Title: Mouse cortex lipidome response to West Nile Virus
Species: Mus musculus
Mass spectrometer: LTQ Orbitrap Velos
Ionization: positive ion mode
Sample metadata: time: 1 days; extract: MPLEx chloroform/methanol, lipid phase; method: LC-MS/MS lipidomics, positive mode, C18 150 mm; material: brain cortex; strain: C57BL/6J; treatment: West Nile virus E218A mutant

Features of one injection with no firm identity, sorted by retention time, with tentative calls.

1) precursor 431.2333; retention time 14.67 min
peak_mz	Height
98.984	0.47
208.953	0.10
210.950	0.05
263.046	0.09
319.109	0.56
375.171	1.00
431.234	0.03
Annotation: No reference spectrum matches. Formula candidates: C25H36O4P+ (78% of fragment height). Precursor loses C4H8 to 375.171.

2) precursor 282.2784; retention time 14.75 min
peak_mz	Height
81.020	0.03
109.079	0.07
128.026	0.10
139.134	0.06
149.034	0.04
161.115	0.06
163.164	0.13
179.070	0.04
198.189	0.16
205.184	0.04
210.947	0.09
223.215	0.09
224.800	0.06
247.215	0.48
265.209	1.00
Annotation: Best ion formula, uncertain: C18H36NO+. Much of the strong signal is not assigned to this ion.

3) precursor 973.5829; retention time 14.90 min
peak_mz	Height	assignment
319.109	0.10	C17H20O4P+
375.171	1.00	C21H28O4P+
431.234	0.40
487.297	0.07
Annotation: Best ion formula, uncertain: C58H87O8P2+. Confidence 0.83.
Ranked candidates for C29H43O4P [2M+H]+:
  CC(C)(C)c1cc2c(c(C(C)(C)C)c1)OP(=O)(O)Oc1c(cc(C(C)(C)C)cc1C(C)(C)C)C2 (0.30)
  none of these (0.70)

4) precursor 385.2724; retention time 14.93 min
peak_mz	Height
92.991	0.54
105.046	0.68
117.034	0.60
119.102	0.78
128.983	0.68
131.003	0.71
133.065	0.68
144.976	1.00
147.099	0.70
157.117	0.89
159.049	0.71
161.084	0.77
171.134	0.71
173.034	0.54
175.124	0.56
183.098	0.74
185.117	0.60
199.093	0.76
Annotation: The ion is C25H37O3+. A better scan would help confirm this. Much of the strong signal is not assigned to this ion.

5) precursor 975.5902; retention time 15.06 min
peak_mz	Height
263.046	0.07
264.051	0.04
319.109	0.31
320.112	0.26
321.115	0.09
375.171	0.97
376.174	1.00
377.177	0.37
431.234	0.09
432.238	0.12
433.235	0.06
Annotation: Best ion formula, uncertain: C58H87O8P2+. What was isolated is the M+2 isotope of that ion. Confidence 0.72.

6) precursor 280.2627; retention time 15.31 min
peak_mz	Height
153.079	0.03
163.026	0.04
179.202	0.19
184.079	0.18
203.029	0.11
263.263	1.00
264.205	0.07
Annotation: Best ion formula, uncertain: C18H34NO+. Another ion of the same compound would help confirm this. Much of the strong signal is not assigned to this ion.

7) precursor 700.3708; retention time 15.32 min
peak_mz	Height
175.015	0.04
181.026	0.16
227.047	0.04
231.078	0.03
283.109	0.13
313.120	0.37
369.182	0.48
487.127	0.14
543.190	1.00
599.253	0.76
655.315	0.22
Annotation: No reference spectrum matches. Formula candidates: C29H59NNaO16+ (98% of fragment height). Precursor loses C2H7N to 655.315.

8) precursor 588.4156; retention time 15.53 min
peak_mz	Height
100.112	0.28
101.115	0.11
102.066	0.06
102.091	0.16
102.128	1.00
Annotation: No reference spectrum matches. No formula scored well. By mass alone: 102.128 C6H16N+, 102.091 C5H12NO+, 102.066 C3H8N3O+, 100.112 C6H14N+.

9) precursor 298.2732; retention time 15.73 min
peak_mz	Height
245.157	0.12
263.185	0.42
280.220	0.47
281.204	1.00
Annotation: Best ion formula, uncertain: C18H36NO2+. A better scan would help confirm this. Much of the strong signal is not assigned to this ion.

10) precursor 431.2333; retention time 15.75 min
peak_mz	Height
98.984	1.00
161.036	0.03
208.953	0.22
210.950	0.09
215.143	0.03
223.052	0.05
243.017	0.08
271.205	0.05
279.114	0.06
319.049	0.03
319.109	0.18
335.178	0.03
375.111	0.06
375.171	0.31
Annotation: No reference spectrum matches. Formula candidates: C25H36O4P+ (64% of fragment height). Precursor loses C4H8 to 375.171.

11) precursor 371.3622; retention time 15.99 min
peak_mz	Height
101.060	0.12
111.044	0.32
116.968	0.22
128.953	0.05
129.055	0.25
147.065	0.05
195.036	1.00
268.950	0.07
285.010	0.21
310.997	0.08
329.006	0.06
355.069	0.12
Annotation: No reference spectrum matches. No formula scored well. By mass alone: 129.055 C6H9O3+, 111.044 C6H7O2+, 101.060 C5H9O2+.

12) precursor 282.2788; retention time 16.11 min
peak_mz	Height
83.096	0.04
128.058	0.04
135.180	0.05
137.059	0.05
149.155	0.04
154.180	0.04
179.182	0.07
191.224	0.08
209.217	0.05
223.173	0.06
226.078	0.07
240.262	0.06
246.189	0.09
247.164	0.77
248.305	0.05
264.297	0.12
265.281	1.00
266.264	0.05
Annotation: Best ion formula, uncertain: C18H36NO+. Much of the strong signal is not assigned to this ion.

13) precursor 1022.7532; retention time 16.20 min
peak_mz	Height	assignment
99.080	0.09	C6H11O+
115.075	0.34	C6H11O2+
117.029	0.04
117.091	1.00	C6H13O2+
133.085	0.07	C6H13O3+
157.122	0.09	C9H17O2+
175.133	0.22	C9H19O3+
233.273	0.03
244.226	0.04	C14H30NO2+
295.126	0.04
381.675	0.04
424.113	0.04
429.914	0.04
452.797	0.04
649.200	0.04
715.899	0.05
944.391	0.04
Annotation: [M+NH4]+ of C51H104O18; best candidate, uncertain: CC(O)COC(C)COC(C)COC(C)COC(C)COC(C)COC(C)COC(C)COC(C)COC(C)COC(C)COC(C)COC(C)COC(C)COC(C)COC(C)COC(C)CO. Confidence 0.57.
Ranked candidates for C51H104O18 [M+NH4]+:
  CC(O)COC(C)COC(C)COC(C)COC(C)COC(C)COC(C)COC(C)COC(C)COC(C)COC(C)COC(C)COC(C)COC(C)COC(C)COC(C)COC(C)CO (0.57)
  none of these (0.43)

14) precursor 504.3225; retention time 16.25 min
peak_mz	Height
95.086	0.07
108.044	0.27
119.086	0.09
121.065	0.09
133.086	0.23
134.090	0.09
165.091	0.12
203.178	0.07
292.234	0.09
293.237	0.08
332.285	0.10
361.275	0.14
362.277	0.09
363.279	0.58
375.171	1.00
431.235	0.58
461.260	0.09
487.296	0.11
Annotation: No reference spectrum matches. No formula scored well. Precursor loses NH3 to 487.296. By mass alone: 133.086 C6H13O3+, 121.065 C8H9O+, 119.086 C9H11+, 108.044 C6H6NO+, 95.086 C7H11+.

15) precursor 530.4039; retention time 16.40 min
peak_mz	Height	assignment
103.039	0.80	C4H7O3+
119.085	0.14	C9H11+
121.065	0.27	C8H9O+
133.086	0.83
157.049	0.15	C7H9O4+
165.091	0.55	C10H13O2+
177.112	0.27
203.179	0.17	C15H23+
209.117	0.24	C12H17O3+
247.205	0.18	C17H27O+
269.226	0.10	C20H29+
291.231	0.57	C19H31O2+
315.179	0.09	C16H27O6+
335.258	0.09
359.206	1.00	C18H31O7+
389.266	0.66
485.347	0.47	C27H49O7+
530.404	0.70	precursor
Annotation: Ion C29H56NO7+, likely [M+NH4]+ of C29H52O7; structure open. Confidence 0.89.
Ranked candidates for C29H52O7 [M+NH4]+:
  CCCCCCCCCc1ccc(OCCOCCOCCOCCOCCOCCOCC)cc1 (0.10)
  CCCCCCCCC(C)(C)c1ccc(OCCOCCOCCOCCOCCOCCO)cc1 (in silico) (0.03)
  none of these (0.87)

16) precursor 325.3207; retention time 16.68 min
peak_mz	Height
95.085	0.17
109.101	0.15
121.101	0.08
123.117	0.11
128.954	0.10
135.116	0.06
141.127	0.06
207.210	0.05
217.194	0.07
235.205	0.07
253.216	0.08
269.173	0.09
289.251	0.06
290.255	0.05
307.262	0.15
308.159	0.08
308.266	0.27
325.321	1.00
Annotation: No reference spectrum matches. No formula scored well. By mass alone: 141.127 C9H17O+, 123.117 C9H15+, 121.101 C9H13+, 109.101 C8H13+, 95.085 C7H11+.

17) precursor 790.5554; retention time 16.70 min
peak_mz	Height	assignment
93.067	0.14
116.143	0.12	C7H18N+
133.085	0.31
184.073	1.00	C5H15NO4P+
213.850	0.11
244.207	0.15	C17H26N+
245.007	0.14
266.006	0.11	C7H9NO8P+
275.039	0.11
323.286	0.12
331.109	0.12	C18H20O4P+
357.053	0.13
503.290	0.12
510.319	0.13	C24H49NO8P+
622.597	0.13
701.317	0.13
Annotation: Best ion formula, uncertain: C42H81NO10P+. Class: Glycerophospholipids. Confidence 0.77.

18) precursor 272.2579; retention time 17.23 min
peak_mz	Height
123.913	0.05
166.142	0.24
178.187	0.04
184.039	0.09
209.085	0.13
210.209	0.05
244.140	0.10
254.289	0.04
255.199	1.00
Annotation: Best ion formula, uncertain: C16H34NO2+. Much of the strong signal is not assigned to this ion.

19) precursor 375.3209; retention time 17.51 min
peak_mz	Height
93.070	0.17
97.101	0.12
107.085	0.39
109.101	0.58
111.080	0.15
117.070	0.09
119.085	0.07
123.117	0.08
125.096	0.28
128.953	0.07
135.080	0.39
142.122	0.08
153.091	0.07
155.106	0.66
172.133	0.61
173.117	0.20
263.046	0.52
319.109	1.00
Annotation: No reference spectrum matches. No formula scored well. By mass alone: 155.106 C9H15O2+, 135.080 C9H11O+, 123.117 C9H15+, 119.085 C9H11+, 117.070 C9H9+, 109.101 C8H13+, 107.085 C8H11+, 97.101 C7H13+, 93.070 C7H9+.

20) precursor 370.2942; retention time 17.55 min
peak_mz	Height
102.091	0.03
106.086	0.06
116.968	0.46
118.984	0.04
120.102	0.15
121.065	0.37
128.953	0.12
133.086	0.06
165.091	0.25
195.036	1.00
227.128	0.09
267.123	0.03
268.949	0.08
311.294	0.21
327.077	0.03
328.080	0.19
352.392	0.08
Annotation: Ion C21H40NO4+, likely [M+NH4]+ of C21H36O4; structure open.

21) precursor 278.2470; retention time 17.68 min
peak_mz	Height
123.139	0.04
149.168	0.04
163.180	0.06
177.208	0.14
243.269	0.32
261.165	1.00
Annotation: The ion is C18H32NO+. A better scan would help confirm this. Much of the strong signal is not assigned to this ion.

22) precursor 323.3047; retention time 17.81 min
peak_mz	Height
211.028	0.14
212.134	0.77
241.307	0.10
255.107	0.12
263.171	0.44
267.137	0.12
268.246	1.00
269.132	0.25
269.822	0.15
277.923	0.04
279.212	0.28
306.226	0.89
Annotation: The ion is C20H39N2O+. A better scan would help confirm this. Much of the strong signal is not assigned to this ion.

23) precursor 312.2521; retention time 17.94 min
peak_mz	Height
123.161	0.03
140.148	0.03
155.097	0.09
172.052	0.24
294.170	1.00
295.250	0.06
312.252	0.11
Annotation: Best ion formula, uncertain: C18H34NO3+. Much of the strong signal is not assigned to this ion.

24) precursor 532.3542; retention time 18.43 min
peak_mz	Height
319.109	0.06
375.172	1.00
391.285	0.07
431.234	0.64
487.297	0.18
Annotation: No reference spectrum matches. Formula candidates: C31H51NO4P+ (100% of fragment height). Precursor loses C2H7N to 487.297.

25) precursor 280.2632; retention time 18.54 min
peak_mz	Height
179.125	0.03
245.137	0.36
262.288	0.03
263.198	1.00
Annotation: The ion is C18H34NO+. A better scan would help confirm this. Much of the strong signal is not assigned to this ion.
